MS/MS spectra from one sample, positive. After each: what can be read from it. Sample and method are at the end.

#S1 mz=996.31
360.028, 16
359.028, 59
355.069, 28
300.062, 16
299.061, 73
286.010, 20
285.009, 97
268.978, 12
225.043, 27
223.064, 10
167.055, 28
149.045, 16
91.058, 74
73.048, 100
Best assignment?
Likely siloxane background ion. Retention time: 3575 s.

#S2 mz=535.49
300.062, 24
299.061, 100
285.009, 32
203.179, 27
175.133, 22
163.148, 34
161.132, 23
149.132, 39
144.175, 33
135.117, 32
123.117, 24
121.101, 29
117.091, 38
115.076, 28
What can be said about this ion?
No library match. Formula: undetermined. Small ions: 123.117 C9H15+, 121.101 C9H13+, 117.091 C6H13O2+, 115.076 C6H11O2+. Retention time: 3576 s.

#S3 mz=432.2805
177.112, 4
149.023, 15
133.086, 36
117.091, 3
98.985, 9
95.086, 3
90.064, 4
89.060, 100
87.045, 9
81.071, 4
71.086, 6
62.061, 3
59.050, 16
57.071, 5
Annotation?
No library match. Formula: undetermined. Small ions: 89.060 C4H9O2+, 87.045 C4H7O2+, 71.086 C5H11+, 59.050 C3H7O+, 57.071 C4H9+. Retention time: 3576 s.

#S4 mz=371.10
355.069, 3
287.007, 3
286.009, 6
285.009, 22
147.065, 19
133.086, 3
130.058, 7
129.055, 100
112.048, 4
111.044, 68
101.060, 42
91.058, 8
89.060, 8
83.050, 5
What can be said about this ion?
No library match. Formula: undetermined. Small ions: 111.044 C6H7O2+, 101.060 C5H9O2+, 89.060 C4H9O2+. Retention time: 3577 s.

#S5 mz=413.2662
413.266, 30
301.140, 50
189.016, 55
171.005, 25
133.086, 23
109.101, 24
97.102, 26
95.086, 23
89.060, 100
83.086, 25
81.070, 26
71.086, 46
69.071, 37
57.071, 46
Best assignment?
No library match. Formula: undetermined. Small ions: 109.101 C8H13+, 97.102 C7H13+, 95.086 C7H11+, 89.060 C4H9O2+, 83.086 C6H11+, 81.070 C6H9+, 71.086 C5H11+, 69.071 C5H9+, 57.071 C4H9+. Retention time: 3580 s.

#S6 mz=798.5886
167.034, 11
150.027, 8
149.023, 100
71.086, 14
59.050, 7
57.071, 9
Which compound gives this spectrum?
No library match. Formula: undetermined. Small ions: 71.086 C5H11+, 59.050 C3H7O+. Retention time: 3581 s.

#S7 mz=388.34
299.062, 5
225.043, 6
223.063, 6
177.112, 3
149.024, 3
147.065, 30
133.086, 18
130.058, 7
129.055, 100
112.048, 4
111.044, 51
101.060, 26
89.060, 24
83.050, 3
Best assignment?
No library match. Formula: undetermined. Small ions: 111.044 C6H7O2+, 101.060 C5H9O2+, 89.060 C4H9O2+. Retention time: 3583 s.

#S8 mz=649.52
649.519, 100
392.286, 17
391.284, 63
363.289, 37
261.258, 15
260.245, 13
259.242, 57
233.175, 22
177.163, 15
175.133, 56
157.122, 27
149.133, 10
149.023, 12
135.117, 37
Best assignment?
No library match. Formula: undetermined. Small ions: 149.133 C11H17+. Retention time: 3584 s.

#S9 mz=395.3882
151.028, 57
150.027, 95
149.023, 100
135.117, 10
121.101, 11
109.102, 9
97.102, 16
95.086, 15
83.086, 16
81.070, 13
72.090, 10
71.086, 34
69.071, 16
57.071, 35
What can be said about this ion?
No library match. Formula: undetermined. Small ions: 121.101 C9H13+, 109.102 C8H13+, 97.102 C7H13+, 95.086 C7H11+, 83.086 C6H11+, 81.070 C6H9+, 71.086 C5H11+, 69.071 C5H9+, 57.071 C4H9+. Retention time: 3586 s.

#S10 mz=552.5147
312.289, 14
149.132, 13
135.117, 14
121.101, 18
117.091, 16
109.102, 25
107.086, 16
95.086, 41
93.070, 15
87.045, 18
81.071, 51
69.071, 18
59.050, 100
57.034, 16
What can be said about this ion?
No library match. Formula: undetermined. Small ions: 121.101 C9H13+, 117.091 C6H13O2+, 109.102 C8H13+, 107.086 C8H11+, 95.086 C7H11+, 93.070 C7H9+, 87.045 C4H7O2+, 81.071 C6H9+, 69.071 C5H9+, 59.050 C3H7O+. Retention time: 3587 s.

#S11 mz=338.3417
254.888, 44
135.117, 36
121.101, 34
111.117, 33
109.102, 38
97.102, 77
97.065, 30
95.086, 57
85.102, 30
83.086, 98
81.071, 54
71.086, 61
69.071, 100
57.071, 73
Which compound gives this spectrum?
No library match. Formula: undetermined. Small ions: 135.117 C10H15+, 121.101 C9H13+, 111.117 C8H15+, 109.102 C8H13+, 97.102 C7H13+, 97.065 C6H9O+, 95.086 C7H11+, 85.102 C6H13+, 83.086 C6H11+, 81.071 C6H9+, 71.086 C5H11+, 69.071 C5H9+. Retention time: 3587 s.

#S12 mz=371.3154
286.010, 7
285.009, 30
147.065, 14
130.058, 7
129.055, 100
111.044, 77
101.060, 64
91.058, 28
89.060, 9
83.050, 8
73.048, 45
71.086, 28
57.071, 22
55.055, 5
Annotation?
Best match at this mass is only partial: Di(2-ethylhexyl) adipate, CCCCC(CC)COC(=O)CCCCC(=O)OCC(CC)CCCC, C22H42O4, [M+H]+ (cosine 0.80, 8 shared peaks). Formula: undetermined. Small ions: 129.055 C6H9O3+, 111.044 C6H7O2+, 101.060 C5H9O2+, 89.060 C4H9O2+, 83.050 C5H7O+, 71.086 C5H11+. Retention time: 3590 s.

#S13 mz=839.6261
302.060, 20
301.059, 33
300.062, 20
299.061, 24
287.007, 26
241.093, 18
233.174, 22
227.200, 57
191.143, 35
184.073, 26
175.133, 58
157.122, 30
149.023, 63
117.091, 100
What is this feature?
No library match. Formula: undetermined. Small ions: 117.091 C6H13O2+. Retention time: 3593 s.

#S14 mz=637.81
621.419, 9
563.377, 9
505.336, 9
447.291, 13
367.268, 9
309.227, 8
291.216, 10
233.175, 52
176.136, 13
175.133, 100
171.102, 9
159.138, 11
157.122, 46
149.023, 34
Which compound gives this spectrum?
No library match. Formula: undetermined. Small ions: 171.102 C9H15O3+, 159.138 C9H19O2+. Retention time: 3593 s.

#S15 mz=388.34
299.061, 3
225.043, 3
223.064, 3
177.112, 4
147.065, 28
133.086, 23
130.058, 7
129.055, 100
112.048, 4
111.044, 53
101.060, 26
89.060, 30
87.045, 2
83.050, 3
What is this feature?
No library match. Formula: undetermined. Small ions: 111.044 C6H7O2+, 101.060 C5H9O2+, 89.060 C4H9O2+. Retention time: 3594 s.

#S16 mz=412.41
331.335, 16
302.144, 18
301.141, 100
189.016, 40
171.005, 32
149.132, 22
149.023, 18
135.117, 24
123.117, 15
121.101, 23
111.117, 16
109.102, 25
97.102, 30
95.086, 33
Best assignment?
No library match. Formula: undetermined. Small ions: 135.117 C10H15+, 123.117 C9H15+, 121.101 C9H13+, 111.117 C8H15+, 109.102 C8H13+, 97.102 C7H13+, 95.086 C7H11+. Retention time: 3594 s.

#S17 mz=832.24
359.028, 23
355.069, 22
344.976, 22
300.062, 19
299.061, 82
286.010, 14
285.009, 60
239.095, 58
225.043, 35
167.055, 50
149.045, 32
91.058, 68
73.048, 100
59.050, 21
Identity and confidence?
Likely siloxane background ion. Retention time: 3596 s.

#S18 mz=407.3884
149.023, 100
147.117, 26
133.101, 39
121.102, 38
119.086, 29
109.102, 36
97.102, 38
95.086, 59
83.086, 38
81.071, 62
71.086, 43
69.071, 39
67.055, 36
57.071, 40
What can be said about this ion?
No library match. Formula: undetermined. Small ions: 121.102 C9H13+, 119.086 C9H11+, 109.102 C8H13+, 97.102 C7H13+, 95.086 C7H11+, 83.086 C6H11+, 81.071 C6H9+, 71.086 C5H11+, 69.071 C5H9+, 67.055 C5H7+, 57.071 C4H9+. Retention time: 3597 s.

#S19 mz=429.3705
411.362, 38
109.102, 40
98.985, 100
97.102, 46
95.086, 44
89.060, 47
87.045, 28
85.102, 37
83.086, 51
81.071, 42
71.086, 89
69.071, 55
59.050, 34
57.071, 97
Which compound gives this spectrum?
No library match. Formula: undetermined. Small ions: 109.102 C8H13+, 97.102 C7H13+, 95.086 C7H11+, 89.060 C4H9O2+, 87.045 C4H7O2+, 85.102 C6H13+, 83.086 C6H11+, 81.071 C6H9+, 71.086 C5H11+, 69.071 C5H9+. Retention time: 3597 s.

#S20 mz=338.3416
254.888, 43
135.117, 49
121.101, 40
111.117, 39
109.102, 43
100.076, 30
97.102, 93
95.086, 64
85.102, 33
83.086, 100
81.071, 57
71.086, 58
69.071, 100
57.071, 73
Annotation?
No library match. Formula: undetermined. Small ions: 121.101 C9H13+, 111.117 C8H15+, 109.102 C8H13+, 100.076 C5H10NO+, 97.102 C7H13+, 95.086 C7H11+, 85.102 C6H13+, 83.086 C6H11+, 81.071 C6H9+, 71.086 C5H11+, 69.071 C5H9+. Retention time: 3599 s.

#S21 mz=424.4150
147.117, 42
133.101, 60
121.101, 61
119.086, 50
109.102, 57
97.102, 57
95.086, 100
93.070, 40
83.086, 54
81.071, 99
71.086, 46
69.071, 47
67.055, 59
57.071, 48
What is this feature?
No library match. Formula: undetermined. Small ions: 121.101 C9H13+, 119.086 C9H11+, 109.102 C8H13+, 97.102 C7H13+, 95.086 C7H11+, 93.070 C7H9+, 83.086 C6H11+, 81.071 C6H9+, 71.086 C5H11+, 69.071 C5H9+, 67.055 C5H7+. Retention time: 3600 s.

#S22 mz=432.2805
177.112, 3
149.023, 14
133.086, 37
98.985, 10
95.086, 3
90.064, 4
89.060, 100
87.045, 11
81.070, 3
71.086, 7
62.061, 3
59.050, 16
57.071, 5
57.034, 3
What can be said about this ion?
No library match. Formula: undetermined. Small ions: 89.060 C4H9O2+, 87.045 C4H7O2+, 71.086 C5H11+, 59.050 C3H7O+. Retention time: 3600 s.

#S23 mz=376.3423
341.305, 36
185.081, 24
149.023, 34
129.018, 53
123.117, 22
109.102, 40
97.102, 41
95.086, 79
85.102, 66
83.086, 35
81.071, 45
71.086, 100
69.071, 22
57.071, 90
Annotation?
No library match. Formula: undetermined. Small ions: 123.117 C9H15+, 109.102 C8H13+, 97.102 C7H13+, 95.086 C7H11+, 85.102 C6H13+, 83.086 C6H11+, 81.071 C6H9+, 71.086 C5H11+, 69.071 C5H9+. Retention time: 3600 s.

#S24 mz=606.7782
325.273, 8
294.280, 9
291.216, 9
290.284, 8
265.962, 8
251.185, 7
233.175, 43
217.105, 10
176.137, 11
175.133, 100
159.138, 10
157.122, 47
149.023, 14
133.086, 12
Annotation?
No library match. Formula: undetermined. Small ions: 159.138 C9H19O2+. Retention time: 3601 s.

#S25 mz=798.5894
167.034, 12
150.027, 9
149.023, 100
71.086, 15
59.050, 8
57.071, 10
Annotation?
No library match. Formula: undetermined. Small ions: 71.086 C5H11+, 59.050 C3H7O+. Retention time: 3602 s.

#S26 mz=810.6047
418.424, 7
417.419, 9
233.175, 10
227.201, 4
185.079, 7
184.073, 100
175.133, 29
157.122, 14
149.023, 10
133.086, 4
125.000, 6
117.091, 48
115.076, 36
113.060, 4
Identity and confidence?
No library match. Formula: undetermined. Small ions: 117.091 C6H13O2+, 115.076 C6H11O2+. Retention time: 3602 s.

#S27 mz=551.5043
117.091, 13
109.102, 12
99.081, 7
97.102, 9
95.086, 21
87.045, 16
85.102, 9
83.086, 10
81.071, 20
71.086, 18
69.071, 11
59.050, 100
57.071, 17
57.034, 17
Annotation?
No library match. Formula: undetermined. Small ions: 117.091 C6H13O2+, 109.102 C8H13+, 99.081 C6H11O+, 97.102 C7H13+, 95.086 C7H11+, 87.045 C4H7O2+, 85.102 C6H13+, 83.086 C6H11+, 81.071 C6H9+, 71.086 C5H11+, 69.071 C5H9+, 59.050 C3H7O+. Retention time: 3604 s.

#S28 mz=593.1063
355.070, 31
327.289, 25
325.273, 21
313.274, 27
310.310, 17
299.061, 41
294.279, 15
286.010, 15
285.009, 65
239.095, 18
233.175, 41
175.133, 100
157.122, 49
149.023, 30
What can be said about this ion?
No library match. Formula: undetermined. Retention time: 3604 s.

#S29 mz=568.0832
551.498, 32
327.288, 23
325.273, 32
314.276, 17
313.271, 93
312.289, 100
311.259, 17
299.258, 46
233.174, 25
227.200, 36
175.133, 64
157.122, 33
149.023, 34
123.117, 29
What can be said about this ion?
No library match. Formula: undetermined. Small ions: 123.117 C9H15+. Retention time: 3604 s.

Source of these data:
Source: Theonella swinhoei
MS platform: Q Exactive
This injection: material: whole sponge; strain: yellow chemotype
Data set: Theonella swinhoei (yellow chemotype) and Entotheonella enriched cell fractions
